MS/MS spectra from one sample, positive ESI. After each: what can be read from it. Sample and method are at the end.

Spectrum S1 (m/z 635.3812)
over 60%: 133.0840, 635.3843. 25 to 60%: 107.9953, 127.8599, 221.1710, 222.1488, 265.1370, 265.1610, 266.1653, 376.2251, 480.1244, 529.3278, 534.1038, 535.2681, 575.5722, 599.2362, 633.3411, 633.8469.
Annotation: Ion formula probably C28H59O15+. Some main peaks are unassigned, so the spectrum may be mixed. Retention 191 s.

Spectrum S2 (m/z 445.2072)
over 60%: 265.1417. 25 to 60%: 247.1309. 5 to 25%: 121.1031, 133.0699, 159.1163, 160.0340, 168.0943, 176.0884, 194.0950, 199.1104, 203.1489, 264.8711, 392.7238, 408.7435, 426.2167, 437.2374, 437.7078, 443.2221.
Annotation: Ion formula probably C21H33O10+. This scan alone may not settle the call. Some main peaks are unassigned, so the spectrum may be mixed. Retention 163 s.

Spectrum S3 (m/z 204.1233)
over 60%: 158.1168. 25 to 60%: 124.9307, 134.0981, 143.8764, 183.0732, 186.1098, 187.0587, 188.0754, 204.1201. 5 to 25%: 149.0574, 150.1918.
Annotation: Ion formula probably C9H18NO4+. Some main peaks are unassigned, so the spectrum may be mixed. Retention 156 s.

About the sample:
Organism: Homo sapiens
Mass spectrometer: maXis
Preparation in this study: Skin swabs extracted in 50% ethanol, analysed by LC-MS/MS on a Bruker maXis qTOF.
Material: facial skin swab
Time: day 2
Dataset: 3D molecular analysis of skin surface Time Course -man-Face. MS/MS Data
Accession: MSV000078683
